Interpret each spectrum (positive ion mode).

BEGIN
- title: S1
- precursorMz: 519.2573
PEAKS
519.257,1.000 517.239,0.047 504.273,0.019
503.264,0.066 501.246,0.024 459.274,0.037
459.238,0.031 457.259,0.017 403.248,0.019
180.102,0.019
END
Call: Precursor loses H2O to 501.246, C2H4O2 to 459.238. Formula: undetermined. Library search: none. Elutes at 224 s.

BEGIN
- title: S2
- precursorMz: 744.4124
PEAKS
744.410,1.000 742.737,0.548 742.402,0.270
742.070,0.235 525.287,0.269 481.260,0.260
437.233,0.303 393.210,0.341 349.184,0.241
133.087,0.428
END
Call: Fragments with one fitting formula: 133.087 C6H13O3+. Formula: undetermined. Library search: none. Elutes at 251 s.

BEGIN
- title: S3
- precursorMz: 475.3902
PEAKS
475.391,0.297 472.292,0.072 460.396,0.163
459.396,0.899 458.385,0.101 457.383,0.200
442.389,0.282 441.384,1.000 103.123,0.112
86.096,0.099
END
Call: Best ion formula, uncertain: C29H51N2O3+. Elutes at 287 s.

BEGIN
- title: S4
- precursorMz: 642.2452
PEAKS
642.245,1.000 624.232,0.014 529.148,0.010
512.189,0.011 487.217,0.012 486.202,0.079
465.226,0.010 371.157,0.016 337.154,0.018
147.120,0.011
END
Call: Best ion formula, uncertain: C30H41N3NaO9S+. Elutes at 317 s.
Chance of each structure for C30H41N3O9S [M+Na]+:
CC(C)(CCN)CN(CC(O)C(Cc1ccccc1)NC(=O)OC1COC2OCCC12)S(=O)(=O)c1ccc2c(c1)OCO2: 0.30
something else: 0.70
Assigned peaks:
147.120 C8H19S+
371.157 C18H24N2NaO5+
487.217 C27H35O6S+
529.148 C25H30NaO9S+
624.232 C30H39N3NaO8S+ (H2O lost)
642.245 C30H41N3NaO9S+ (precursor)

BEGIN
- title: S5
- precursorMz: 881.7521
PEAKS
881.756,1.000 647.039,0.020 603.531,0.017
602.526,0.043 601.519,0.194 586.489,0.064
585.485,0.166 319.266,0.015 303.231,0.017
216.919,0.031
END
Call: Best ion formula, uncertain: C55H102NaO6+. Class: Glycerolipids. Elutes at 620 s.
Assigned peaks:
303.231 C20H31O2+
881.756 C55H102NaO6+ (precursor)

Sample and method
Organism: Homo sapiens
Instrument: maXis
Preparation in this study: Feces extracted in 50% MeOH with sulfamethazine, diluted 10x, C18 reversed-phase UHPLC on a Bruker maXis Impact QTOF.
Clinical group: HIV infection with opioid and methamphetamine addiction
Method: C18 RP-UHPLC, Bruker maXis Impact
Extract: 50% methanol
Material: feces
Treatment: no buffer
Dataset: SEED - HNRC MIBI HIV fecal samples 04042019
